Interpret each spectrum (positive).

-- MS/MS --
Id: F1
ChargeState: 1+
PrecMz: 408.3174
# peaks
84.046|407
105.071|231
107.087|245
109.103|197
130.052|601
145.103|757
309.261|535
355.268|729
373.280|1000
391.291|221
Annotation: Mass differences fit NH3 to 391.291, H2O + NH3 to 373.280. No confident formula. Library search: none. Retention 386 s.

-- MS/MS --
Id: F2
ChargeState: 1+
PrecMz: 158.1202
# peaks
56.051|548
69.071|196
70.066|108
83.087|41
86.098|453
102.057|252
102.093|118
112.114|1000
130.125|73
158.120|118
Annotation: Mass differences fit CH2O2 to 112.114, C4H8 to 102.057. No confident formula. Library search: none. Retention 393 s.

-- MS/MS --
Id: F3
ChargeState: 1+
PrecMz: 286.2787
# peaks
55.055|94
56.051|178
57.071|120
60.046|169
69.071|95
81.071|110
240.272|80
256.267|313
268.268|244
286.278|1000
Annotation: Mass differences fit H2O to 268.268, CH2O to 256.267, CH2O2 to 240.272. No confident formula. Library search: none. Retention 393 s.

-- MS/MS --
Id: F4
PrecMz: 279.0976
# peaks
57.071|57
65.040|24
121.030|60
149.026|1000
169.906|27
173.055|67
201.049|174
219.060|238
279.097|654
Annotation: Best ion formula, uncertain: C13H15N2O5+. The call may need more than this one scan. (p = 0.79). Retention 395 s.
Assigned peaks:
- 173.055 = C6H9N2O4+ loss of C7H6O
- 279.097 = C13H15N2O5+ (precursor)

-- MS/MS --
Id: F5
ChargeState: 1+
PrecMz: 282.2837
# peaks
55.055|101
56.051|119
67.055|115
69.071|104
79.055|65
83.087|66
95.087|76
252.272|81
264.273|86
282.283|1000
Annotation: Mass differences fit H2O to 264.273, CH2O to 252.272. No confident formula. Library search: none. Retention 398 s.

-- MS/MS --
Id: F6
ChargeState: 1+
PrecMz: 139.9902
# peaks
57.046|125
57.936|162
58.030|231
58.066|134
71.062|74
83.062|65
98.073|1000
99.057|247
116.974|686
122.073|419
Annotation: Likely inorganic or metal-containing ion. This scan alone may not settle the call. (p = 0.78). Retention 402 s.

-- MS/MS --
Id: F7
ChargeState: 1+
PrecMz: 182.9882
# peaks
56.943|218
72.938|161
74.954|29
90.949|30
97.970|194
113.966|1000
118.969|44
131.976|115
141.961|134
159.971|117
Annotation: Likely inorganic or metal-containing ion. (p = 0.80). Retention 409 s.

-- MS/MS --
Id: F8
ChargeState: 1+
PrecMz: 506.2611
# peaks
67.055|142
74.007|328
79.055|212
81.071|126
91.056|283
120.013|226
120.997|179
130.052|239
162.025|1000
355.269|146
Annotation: Best ion formula, uncertain: C24H36N5O7+. The call may need more than this one scan. Retention 415 s.

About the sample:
Sample origin: Mus musculus
Acquired on: Q Exactive
Title: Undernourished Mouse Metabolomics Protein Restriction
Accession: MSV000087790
